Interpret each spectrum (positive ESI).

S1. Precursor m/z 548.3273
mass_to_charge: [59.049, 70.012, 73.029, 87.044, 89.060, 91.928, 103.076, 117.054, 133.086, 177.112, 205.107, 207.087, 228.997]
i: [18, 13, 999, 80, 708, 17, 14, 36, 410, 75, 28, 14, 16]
ion: [null, null, "C3H5O2+", "C4H7O2+", "C4H9O2+", null, null, null, "C6H13O3+", "C8H17O4+", null, null, null]
Interpretation: Ion C23H50NO13+, likely [M+NH4]+ of C23H46O13; structure open. Likely class: Carboxylic acids and derivatives. Elutes at 134 s.
Structure candidates for C23H46O13 [M+NH4]+, most likely first: O=COCCOCCOCCOCCOCCOCCOCCOCCOCCOCCOCCO (in silico), p=0.20; other, p=0.80

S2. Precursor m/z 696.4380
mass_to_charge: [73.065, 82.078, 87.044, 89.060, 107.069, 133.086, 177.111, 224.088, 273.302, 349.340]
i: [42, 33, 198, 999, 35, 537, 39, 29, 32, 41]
ion: ["C4H9O+", null, "C4H7O2+", "C4H9O2+", null, "C6H13O3+", null, null, null, null]
Interpretation: [M+NH4]+ of C30H62O16, probably HO-PEG15-OH, OCCOCCOCCOCCOCCOCCOCCOCCOCCOCCOCCOCCOCCOCCOCCO. Likely class: Organooxygen compounds. Elutes at 135 s.
Structure candidates for C30H62O16 [M+NH4]+, most likely first: HO-PEG15-OH, OCCOCCOCCOCCOCCOCCOCCOCCOCCOCCOCCOCCOCCOCCOCCO, p=0.88; other, p=0.12

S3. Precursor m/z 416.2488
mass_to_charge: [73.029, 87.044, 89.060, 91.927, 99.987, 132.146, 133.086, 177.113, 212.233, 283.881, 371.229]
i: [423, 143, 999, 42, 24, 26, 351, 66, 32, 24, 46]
ion: ["C3H5O2+", "C4H7O2+", "C4H9O2+", null, null, null, "C6H13O3+", "C8H17O4+", null, null, "C16H35O9+ (loss of CH3NO)"]
Interpretation: Ion C17H38NO10+, likely [M+NH4]+ of C17H34O10; structure open. Likely class: Carboxylic acids and derivatives. Elutes at 123 s.
Structure candidates for C17H34O10 [M+NH4]+, most likely first: O=COCCOCCOCCOCCOCCOCCOCCOCCO (in silico), p=0.21; other, p=0.79

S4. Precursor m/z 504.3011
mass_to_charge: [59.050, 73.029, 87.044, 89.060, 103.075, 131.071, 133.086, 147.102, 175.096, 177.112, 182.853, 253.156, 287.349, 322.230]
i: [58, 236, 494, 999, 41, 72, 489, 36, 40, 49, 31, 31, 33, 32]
ion: ["C3H7O+", "C3H5O2+", "C4H7O2+", "C4H9O2+", "C5H11O2+", "C6H11O3+", "C6H13O3+", null, "C8H15O4+", "C8H17O4+", null, null, null, null]
Interpretation: Ion C21H46NO12+, likely [M+NH4]+ of C21H42O12; structure open. Elutes at 132 s.
Structure candidates for C21H42O12 [M+NH4]+, most likely first: O=C(O)CCOCCOCCOCCOCCOCCOCCOCCOCCOCCO, p=0.13; COC(=O)COCCOCCOCCOCCOCCOCCOCCOCCOCCO, p=0.12; other, p=0.75

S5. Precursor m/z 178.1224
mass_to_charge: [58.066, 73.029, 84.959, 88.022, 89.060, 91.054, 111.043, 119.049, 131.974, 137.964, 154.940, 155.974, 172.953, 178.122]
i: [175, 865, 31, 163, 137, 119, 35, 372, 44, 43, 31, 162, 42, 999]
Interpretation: Composition C11H16NO+; not identified further. This scan alone may not settle the call. Elutes at 126 s.

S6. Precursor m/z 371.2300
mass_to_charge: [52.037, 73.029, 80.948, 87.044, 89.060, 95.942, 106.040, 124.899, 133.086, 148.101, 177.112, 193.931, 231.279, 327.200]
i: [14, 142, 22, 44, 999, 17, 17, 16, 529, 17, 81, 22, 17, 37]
ion: [null, "C3H5O2+", null, "C4H7O2+", "C4H9O2+", null, null, null, "C6H13O3+", null, "C8H17O4+ (loss of C8H18O5)", null, null, null]
Interpretation: Likely Octaethylene glycol, OCCOCCOCCOCCOCCOCCOCCOCCO or a close isomer (C16H34O9, [M+H]+). Elutes at 143 s.
Structure candidates for C16H34O9 [M+H]+, most likely first: Octaethylene glycol, OCCOCCOCCOCCOCCOCCOCCOCCO, p=0.46; other, p=0.54

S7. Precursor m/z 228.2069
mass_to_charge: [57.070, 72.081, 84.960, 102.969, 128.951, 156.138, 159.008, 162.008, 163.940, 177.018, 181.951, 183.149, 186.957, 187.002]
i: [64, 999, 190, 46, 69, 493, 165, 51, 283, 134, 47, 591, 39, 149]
ion: ["C4H9+ (loss of C8H17N3O)", "C4H10N+ (loss of C8H16N2O)", null, null, null, "C9H18NO+ (loss of C3H8N2)", null, null, null, null, null, "C10H19N2O+ (loss of C2H7N)", null, null]
Interpretation: Best ion formula, uncertain: C12H26N3O+. Elutes at 152 s.

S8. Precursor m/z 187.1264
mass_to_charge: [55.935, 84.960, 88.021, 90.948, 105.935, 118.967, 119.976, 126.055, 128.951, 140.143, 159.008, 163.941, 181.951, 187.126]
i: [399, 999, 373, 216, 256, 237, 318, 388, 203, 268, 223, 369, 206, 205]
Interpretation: Best ion formula, uncertain: C9H19N2S+. This spectrum alone may not be enough to confirm it. Some main peaks are unassigned, so the spectrum may be mixed. Elutes at 131 s.

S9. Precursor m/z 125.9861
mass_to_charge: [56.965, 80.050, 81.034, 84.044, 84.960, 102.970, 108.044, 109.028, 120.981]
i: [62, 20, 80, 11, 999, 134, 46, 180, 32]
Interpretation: Reads as calcium adduct ion (CaC3H4NO2+). Elutes at 121 s.

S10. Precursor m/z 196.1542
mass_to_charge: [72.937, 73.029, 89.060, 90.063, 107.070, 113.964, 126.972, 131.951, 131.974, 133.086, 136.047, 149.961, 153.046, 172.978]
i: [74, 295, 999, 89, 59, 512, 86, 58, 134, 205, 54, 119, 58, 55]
ion: [null, "C3H5O2+ (loss of C5H17NO2)", "C4H9O2+ (loss of C4H13NO2)", null, "C4H11O3+ (loss of C4H11NO)", null, null, null, null, "C6H13O3+ (loss of C2H9NO)", null, null, null, null]
Interpretation: Best ion formula, uncertain: C8H22NO4+. This scan alone may not settle the call. Elutes at 141 s.

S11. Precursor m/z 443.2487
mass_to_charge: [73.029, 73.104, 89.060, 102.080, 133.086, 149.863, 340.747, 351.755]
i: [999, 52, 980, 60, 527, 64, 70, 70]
ion: ["C3H5O2+", null, "C4H9O2+", null, "C6H13O3+", null, null, null]
Interpretation: Ion C19H39O11+, likely [M+H]+ of C19H38O11; structure open. Elutes at 128 s.
Structure candidates for C19H38O11 [M+H]+, most likely first: O=COCCOCCOCCOCCOCCOCCOCCOCCOCCO (in silico), p=0.17; O=C(O)CCOCCOCCOCCOCCOCCOCCOCCOCCO, p=0.05; other, p=0.78

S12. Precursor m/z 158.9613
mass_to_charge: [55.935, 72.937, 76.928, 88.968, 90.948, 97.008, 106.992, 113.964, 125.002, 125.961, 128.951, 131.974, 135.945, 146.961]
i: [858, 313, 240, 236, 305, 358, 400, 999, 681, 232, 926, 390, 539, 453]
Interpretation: Likely inorganic or metal-containing ion. Elutes at 135 s.

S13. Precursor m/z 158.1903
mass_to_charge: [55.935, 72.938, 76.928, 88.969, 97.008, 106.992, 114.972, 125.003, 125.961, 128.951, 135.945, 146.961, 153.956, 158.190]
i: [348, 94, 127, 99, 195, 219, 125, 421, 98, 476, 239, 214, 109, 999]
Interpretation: Best ion formula, uncertain: C10H24N+. This spectrum alone may not be enough to confirm it. Some main peaks are unassigned, so the spectrum may be mixed. Elutes at 153 s.

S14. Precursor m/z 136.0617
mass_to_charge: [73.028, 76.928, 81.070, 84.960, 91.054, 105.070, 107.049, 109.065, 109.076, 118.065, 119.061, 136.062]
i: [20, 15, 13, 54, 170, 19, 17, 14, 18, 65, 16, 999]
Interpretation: Best ion formula, uncertain: C5H6N5+. Elutes at 124 s.

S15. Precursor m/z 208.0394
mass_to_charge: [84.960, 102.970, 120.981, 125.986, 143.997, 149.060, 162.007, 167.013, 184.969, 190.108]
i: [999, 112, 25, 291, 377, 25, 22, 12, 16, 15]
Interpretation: Reads as calcium adduct ion (CaC7H10N3O2+). Elutes at 131 s.

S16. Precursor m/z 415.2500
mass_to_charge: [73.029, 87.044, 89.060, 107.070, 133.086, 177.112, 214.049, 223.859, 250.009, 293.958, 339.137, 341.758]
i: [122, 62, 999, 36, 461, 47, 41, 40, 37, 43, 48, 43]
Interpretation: Small ions: 89.060 C4H9O2+, 87.044 C4H7O2+, 73.029 C3H5O2+. Possible markers: 89.060 (polyethylene glycol unit). Ranked ion formulas (unconfirmed): C22H39O5S+ (69% of fragment height). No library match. Elutes at 125 s.

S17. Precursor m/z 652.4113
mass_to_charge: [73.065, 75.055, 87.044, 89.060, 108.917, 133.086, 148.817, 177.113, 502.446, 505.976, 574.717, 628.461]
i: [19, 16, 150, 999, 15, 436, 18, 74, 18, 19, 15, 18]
ion: [null, null, "C4H7O2+", "C4H9O2+", null, "C6H13O3+", null, "C8H17O4+", null, null, null, null]
Interpretation: [M+NH4]+ of C28H58O15, probably HO-PEG14-OH, OCCOCCOCCOCCOCCOCCOCCOCCOCCOCCOCCOCCOCCOCCO. Likely class: Organooxygen compounds. Elutes at 133 s.
Structure candidates for C28H58O15 [M+NH4]+, most likely first: HO-PEG14-OH, OCCOCCOCCOCCOCCOCCOCCOCCOCCOCCOCCOCCOCCOCCO, p=0.85; other, p=0.15

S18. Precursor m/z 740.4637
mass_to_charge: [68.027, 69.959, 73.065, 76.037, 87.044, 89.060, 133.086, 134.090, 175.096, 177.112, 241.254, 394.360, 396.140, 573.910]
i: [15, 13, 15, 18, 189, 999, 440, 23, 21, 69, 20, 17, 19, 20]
ion: [null, null, null, null, "C4H7O2+", "C4H9O2+", "C6H13O3+", null, null, "C8H17O4+", null, null, null, null]
Interpretation: [M+NH4]+ of C32H66O17, probably HO-PEG16-OH, OCCOCCOCCOCCOCCOCCOCCOCCOCCOCCOCCOCCOCCOCCOCCOCCO. Likely class: Organooxygen compounds. Elutes at 137 s.
Structure candidates for C32H66O17 [M+NH4]+, most likely first: HO-PEG16-OH, OCCOCCOCCOCCOCCOCCOCCOCCOCCOCCOCCOCCOCCOCCOCCOCCO, p=0.83; other, p=0.17

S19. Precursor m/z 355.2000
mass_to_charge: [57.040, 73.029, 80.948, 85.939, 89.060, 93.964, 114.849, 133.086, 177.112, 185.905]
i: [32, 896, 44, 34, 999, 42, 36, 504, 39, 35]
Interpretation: Small ions: 89.060 C4H9O2+, 73.029 C3H5O2+. Possible markers: 89.060 (polyethylene glycol unit). Ranked ion formulas (unconfirmed): C17H33NaO4P+ (71% of fragment height). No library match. Elutes at 128 s.

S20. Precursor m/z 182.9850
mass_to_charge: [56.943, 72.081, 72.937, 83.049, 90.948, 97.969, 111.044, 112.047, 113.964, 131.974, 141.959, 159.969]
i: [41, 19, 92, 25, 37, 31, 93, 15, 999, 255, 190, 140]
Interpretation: Likely inorganic or metal-containing ion. Elutes at 134 s.

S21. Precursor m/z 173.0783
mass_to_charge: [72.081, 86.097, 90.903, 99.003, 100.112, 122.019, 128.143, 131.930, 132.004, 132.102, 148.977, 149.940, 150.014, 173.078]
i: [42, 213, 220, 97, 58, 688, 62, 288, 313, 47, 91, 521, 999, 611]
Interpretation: No formula scored well. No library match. Elutes at 151 s.

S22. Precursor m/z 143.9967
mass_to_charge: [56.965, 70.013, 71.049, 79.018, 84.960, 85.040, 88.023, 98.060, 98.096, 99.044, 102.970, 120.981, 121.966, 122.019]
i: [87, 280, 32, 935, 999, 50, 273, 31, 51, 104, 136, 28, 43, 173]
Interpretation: Small ions: 79.018 C5H3O+. No formula scored well. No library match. Elutes at 146 s.

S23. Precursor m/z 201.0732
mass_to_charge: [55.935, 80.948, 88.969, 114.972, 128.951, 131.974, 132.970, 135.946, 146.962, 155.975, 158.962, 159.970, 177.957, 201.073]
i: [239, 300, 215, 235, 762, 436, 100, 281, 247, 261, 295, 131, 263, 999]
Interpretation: Likely inorganic or metal-containing ion. Elutes at 126 s.

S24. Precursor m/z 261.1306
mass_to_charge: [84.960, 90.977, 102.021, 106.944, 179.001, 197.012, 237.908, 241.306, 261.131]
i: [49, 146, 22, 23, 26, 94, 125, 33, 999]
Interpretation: Composition C10H22NaO6+; not identified further. Another ion of the same compound would help confirm this. Elutes at 126 s.

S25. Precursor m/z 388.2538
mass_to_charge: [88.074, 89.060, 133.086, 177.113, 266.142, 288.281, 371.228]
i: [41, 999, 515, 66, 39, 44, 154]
ion: [null, "C4H9O2+", "C6H13O3+", "C8H17O4+", null, null, "C16H35O9+ (loss of NH3)"]
Interpretation: [M+NH4]+ of C16H34O9, probably Octaethylene glycol, OCCOCCOCCOCCOCCOCCOCCOCCO. Likely class: Organooxygen compounds. Elutes at 145 s.
Structure candidates for C16H34O9 [M+NH4]+, most likely first: Octaethylene glycol, OCCOCCOCCOCCOCCOCCOCCOCCO, p=0.89; other, p=0.11

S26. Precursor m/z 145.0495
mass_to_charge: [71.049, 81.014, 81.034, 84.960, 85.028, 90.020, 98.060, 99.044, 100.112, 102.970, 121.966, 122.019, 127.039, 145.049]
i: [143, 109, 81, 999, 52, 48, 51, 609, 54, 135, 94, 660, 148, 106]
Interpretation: Best ion formula, uncertain: C6H9O4+. Some main peaks are unassigned, so the spectrum may be mixed. Elutes at 134 s.

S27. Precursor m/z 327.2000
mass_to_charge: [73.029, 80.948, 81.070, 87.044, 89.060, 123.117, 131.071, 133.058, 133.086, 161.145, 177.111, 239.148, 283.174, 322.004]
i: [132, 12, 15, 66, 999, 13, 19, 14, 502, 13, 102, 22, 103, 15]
ion: ["C3H5O2+", null, null, "C4H7O2+", "C4H9O2+", null, null, null, "C6H13O3+ (loss of C8H18O5)", null, "C8H17O4+ (loss of C6H14O4)", null, "C12H27O7+ (loss of C2H4O)", null]
Interpretation: [M+H]+ of C14H30O8, probably heptaethylene glycol, OCCOCCOCCOCCOCCOCCOCCO. Likely class: Organooxygen compounds. Elutes at 123 s.
Structure candidates for C14H30O8 [M+H]+, most likely first: heptaethylene glycol, OCCOCCOCCOCCOCCOCCOCCO, p=0.74; other, p=0.26

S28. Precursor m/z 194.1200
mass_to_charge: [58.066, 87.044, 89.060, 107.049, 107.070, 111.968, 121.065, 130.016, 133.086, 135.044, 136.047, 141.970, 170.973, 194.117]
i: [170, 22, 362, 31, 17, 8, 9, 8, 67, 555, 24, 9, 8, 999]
ion: ["C3H8N+ (loss of C8H8O2)", null, null, "C7H7O+ (loss of C4H9NO)", null, null, null, null, null, "C8H7O2+ (loss of C3H9N)", null, null, null, "C11H16NO2+ precursor"]
Interpretation: Ion C11H16NO2+, likely [M+H]+ of C11H15NO2; structure open. Elutes at 130 s.
Structure candidates for C11H15NO2 [M+H]+, most likely first: Butyl 4-aminobenzoate, CCCCOC(=O)c1ccc(N)cc1, p=0.20; pentyl pyridine-4-carboxylate, CCCCCOC(=O)c1ccncc1, p=0.04; other, p=0.76

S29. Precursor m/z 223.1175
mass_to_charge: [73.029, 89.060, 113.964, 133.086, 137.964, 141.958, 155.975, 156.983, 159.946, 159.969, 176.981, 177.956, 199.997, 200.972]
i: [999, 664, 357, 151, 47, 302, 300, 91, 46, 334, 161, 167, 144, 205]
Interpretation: Ion C9H19O6+, likely [M+H]+ of C9H18O6; structure open. Some main peaks are unassigned, so the spectrum may be mixed. Elutes at 147 s.

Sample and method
Acquired on: Q Exactive
Study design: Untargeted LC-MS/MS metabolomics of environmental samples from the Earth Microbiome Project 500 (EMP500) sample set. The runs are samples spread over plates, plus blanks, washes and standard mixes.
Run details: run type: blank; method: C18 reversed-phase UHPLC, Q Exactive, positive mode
Study: EMP 500 Metabolomics
Tags: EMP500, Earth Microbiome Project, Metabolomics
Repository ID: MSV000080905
